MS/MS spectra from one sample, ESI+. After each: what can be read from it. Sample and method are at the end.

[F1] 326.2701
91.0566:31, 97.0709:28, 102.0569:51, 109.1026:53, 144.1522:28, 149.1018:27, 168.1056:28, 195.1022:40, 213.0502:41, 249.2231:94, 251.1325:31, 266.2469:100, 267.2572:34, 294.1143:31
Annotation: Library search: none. No confident formula. Losses from the precursor: C2H4O2 to 266.2469. Low-mass fragments fit 109.1026 C8H13+, 102.0569 C4H8NO2+. RT 5.2 min.

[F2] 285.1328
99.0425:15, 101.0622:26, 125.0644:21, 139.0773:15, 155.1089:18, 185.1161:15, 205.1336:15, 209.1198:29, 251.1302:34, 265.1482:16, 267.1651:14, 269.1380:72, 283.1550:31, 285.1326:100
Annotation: The ion is C12H22NaO6+. This ion alone may not settle the call. RT 3.0 min.

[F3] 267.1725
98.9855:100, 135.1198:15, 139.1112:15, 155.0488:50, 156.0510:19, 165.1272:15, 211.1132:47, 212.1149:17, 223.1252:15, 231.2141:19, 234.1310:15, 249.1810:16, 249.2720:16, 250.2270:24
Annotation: Likely formula C12H27O4P ([M+H]+, ion C12H28O4P+). Much of the strong signal is not assigned to this ion. RT 5.8 min.

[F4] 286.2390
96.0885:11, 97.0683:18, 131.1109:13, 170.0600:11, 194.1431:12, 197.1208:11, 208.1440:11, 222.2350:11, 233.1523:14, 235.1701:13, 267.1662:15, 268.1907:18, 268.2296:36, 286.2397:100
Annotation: Ion formula probably C16H32NO3+. RT 3.9 min.

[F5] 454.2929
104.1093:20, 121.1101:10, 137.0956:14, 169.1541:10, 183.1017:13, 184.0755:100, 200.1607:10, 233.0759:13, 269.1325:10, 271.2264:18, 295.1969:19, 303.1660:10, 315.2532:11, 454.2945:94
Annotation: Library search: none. No confident formula. Low-mass fragments fit 104.1093 C5H14NO+. RT 5.0 min.

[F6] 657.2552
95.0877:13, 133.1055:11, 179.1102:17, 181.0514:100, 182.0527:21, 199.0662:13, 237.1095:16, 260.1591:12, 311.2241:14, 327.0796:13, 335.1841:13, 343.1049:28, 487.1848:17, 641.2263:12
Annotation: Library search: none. No confident formula. Low-mass fragments fit 95.0877 C7H11+. RT 3.8 min.

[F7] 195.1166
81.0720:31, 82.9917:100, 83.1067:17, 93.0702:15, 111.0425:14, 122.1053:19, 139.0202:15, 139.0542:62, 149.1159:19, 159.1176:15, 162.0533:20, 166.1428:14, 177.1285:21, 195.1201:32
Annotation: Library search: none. No confident formula. Losses from the precursor: C4H8 to 139.0542. Low-mass fragments fit 81.0720 C6H9+. RT 4.4 min.

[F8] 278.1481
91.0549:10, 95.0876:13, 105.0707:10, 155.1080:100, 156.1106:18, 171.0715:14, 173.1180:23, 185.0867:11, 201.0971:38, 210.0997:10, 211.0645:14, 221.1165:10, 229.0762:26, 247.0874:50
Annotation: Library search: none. No confident formula. Low-mass fragments fit 95.0876 C7H11+. RT 3.7 min.

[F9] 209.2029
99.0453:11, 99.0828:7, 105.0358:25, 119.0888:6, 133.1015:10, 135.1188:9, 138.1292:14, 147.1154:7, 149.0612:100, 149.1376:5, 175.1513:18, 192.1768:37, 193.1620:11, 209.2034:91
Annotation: Ion formula probably C13H25N2+. This spectrum alone may not be enough to confirm it. Much of the strong signal is not assigned to this ion. RT 3.9 min.

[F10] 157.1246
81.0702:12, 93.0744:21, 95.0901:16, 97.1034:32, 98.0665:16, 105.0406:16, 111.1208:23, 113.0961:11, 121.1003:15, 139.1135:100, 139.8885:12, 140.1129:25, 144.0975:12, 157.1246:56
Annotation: The ion is C9H17O2+. A better scan would help confirm this. RT 3.2 min.

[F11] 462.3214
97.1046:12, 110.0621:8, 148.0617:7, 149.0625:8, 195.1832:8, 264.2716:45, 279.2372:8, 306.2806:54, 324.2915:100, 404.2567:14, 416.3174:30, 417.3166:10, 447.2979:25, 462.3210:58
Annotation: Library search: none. Candidate ion formulas, none certain: C22H44N3O7+ 0.57. Top candidate: [M+H]+ of C22H43N3O7. Under C22H44N3O7+: fragments: 416.3174 C21H42N3O5+, 324.2915 C20H38NO2+, 279.2372 C18H31O2+, 264.2716 C18H34N+, 149.0625 C9H9O2+, 148.0617 C5H10NO4+, 110.0621 C6H8NO+. Losses from the precursor: CH2O2 to 416.3174. RT 5.4 min.

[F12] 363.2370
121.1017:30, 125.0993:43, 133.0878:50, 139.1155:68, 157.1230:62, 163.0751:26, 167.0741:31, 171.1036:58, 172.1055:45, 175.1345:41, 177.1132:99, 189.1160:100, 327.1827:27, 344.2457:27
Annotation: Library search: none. No confident formula. RT 3.2 min.

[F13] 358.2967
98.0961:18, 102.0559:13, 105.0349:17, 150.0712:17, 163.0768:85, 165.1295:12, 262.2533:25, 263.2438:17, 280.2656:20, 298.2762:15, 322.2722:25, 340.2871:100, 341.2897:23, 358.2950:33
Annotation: Ion formula probably C20H40NO4+. RT 5.8 min.
Peak formulas, by exact mass: 358.2950 C20H40NO4+ precursor | 340.2871 C20H38NO3+ loss of H2O | 298.2762 C18H36NO2+ loss of C2H4O2 | 280.2656 C18H34NO+ loss of C2H6O3 | 262.2533 C18H32N+ loss of C2H8O4 | 165.1295 C11H17O+ loss of C9H23NO3 | 163.0768 C10H11O2+ loss of C10H29NO2 | 105.0349 C7H5O+ | 102.0559 C4H8NO2+ | 98.0961 C6H12N+

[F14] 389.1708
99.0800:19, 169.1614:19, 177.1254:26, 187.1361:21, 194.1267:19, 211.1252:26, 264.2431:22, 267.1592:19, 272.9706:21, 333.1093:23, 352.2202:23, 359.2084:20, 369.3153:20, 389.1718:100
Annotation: Ion formula probably C16H31NaO7P+. This ion alone may not settle the call. RT 5.2 min.

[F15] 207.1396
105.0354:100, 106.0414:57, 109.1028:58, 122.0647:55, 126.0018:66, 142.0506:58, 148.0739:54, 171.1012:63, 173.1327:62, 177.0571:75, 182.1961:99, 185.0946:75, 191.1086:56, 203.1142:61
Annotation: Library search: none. No confident formula. Low-mass fragments fit 109.1028 C8H13+. RT 4.5 min.

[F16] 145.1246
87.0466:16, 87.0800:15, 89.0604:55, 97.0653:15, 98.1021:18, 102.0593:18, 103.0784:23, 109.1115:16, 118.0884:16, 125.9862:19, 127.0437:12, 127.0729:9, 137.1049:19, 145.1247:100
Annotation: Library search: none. No confident formula. Losses from the precursor: C3H6 to 103.0784. Low-mass fragments fit 89.0604 C4H9O2+. RT 4.6 min.

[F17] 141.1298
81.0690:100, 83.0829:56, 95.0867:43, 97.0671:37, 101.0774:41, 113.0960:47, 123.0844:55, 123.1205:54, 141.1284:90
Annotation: Likely formula C9H16O ([M+H]+, ion C9H17O+). A better scan would help confirm this. RT 5.1 min.
Peak formulas, by exact mass: 141.1284 C9H17O+ precursor | 113.0960 C7H13O+ loss of C2H4 | 97.0671 C6H9O+ loss of C3H8 | 95.0867 C7H11+ loss of C2H6O | 81.0690 C6H9+ loss of C3H8O
Chance of each structure for C9H16O [M+H]+: 8-Nonen-2-one, C=CCCCCCC(C)=O (0.18) | 4-methylocta-5,7-dien-4-ol, C=CC=CC(C)(O)CCC (0.03) | other (0.79)

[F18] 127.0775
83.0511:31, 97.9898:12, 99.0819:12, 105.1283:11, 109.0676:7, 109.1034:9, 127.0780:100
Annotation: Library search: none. No confident formula. Losses from the precursor: H2O to 109.0676, CO to 99.0819. RT 3.5 min.

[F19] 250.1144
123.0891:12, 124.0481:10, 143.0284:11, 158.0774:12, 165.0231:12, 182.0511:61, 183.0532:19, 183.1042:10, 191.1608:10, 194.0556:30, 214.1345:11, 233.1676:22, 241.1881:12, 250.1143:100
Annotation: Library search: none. No confident formula. Losses from the precursor: C5H8 to 182.0511. RT 3.9 min.

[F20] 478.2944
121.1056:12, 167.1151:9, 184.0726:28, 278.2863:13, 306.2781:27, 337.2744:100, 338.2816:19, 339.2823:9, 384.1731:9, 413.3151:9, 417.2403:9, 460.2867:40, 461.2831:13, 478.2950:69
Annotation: Ion formula probably C23H45NO7P+. RT 5.7 min.
Peak formulas, by exact mass: 478.2950 C23H45NO7P+ precursor | 460.2867 C23H43NO6P+ loss of H2O | 417.2403 C21H38O6P+ loss of C2H7NO | 338.2816 C17H41NO3P+ loss of C6H4O4 | 337.2744 C21H37O3+ loss of C2H8NO4P | 278.2863 C19H36N+

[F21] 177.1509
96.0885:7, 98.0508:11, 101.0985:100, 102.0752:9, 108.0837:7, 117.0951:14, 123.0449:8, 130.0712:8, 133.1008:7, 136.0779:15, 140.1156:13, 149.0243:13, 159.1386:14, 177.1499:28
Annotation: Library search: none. Candidate ion formulas, none certain: C9H21O3+ 0.13. Low-mass fragments fit 101.0985 C6H13O+. RT 3.2 min.

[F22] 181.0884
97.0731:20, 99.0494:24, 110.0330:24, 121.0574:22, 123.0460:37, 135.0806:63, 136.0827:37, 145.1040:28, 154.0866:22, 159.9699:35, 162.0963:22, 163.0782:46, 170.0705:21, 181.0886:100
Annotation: Ion formula probably C10H13O3+. Much of the strong signal is not assigned to this ion. RT 3.7 min.

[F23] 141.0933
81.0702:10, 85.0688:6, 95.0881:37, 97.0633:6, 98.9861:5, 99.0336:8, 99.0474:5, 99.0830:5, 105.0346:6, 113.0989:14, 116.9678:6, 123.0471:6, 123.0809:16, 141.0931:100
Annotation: Ion formula probably C8H13O2+. RT 3.0 min.

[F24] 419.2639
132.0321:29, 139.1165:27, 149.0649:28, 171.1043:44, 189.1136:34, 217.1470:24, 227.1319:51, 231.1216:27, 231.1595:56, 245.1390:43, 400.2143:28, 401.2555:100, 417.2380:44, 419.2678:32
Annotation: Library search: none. No confident formula. Losses from the precursor: H2O to 401.2555. RT 4.4 min.

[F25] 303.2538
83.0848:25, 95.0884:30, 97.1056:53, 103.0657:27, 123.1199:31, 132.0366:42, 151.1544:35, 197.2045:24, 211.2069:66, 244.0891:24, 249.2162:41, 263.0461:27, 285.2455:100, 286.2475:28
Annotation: A weak lead: MG 14:0, C17H34O4, [M+H]+. Much of the strong signal is not assigned to this ion. RT 5.4 min.

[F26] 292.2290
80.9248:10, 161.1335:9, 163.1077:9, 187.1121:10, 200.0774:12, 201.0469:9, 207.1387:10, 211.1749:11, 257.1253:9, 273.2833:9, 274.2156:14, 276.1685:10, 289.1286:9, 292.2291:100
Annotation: Ion formula probably C18H30NO2+. RT 3.7 min.

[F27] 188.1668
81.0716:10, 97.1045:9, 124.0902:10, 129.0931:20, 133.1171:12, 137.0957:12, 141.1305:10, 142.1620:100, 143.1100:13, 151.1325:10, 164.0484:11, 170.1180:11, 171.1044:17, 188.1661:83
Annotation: Ion formula probably C10H22NO2+. Likely class: Carboxylic acids and derivatives. RT 3.3 min.
Peak formulas, by exact mass: 188.1661 C10H22NO2+ precursor | 142.1620 C9H20N+ loss of CH2O2 | 129.0931 C7H13O2+ loss of C3H9N | 81.0716 C6H9+ loss of C4H13NO2

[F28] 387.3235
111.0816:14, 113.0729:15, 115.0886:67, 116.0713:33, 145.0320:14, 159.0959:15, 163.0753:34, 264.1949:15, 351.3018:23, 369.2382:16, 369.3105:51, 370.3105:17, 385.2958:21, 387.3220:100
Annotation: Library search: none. Candidate ion formulas, none certain: C21H43N2O4+ 0.68. Top candidate: [M+H]+ of C21H42N2O4. Under C21H43N2O4+: assigned ions: 369.3105 C21H41N2O3+, 351.3018 C21H39N2O2+, 163.0753 C10H11O2+, 116.0713 C5H10NO2+, 115.0886 C5H11N2O+, 113.0729 C5H9N2O+, 111.0816 C7H11O+. Losses from the precursor: 2 H2O to 351.3018. RT 5.1 min.

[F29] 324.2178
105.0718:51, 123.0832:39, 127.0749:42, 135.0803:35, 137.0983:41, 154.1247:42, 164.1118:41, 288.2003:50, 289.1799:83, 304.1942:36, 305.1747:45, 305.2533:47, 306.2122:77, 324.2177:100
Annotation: Ion formula probably C18H30NO4+. RT 4.7 min.
Peak formulas, by exact mass: 324.2177 C18H30NO4+ precursor | 306.2122 C18H28NO3+ loss of H2O | 289.1799 C18H25O3+ loss of H2O + NH3 | 288.2003 C18H26NO2+ loss of 2 H2O | 154.1247 C9H16NO+ loss of C9H14O3 | 137.0983 C9H13O+ loss of C9H17NO3 | 135.0803 C9H11O+ loss of C9H19NO3 | 127.0749 C7H11O2+ loss of C11H19NO2 | 123.0832 C8H11O+ | 105.0718 C8H9+

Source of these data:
Species: Homo sapiens
Mass spectrometer: maXis
Preparation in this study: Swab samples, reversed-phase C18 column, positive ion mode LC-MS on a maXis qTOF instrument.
Method: C18 column, positive mode, maXis
Material: swab, mouth
Dataset: Surferbiome Morocco
Tags: surferbiome, americangut
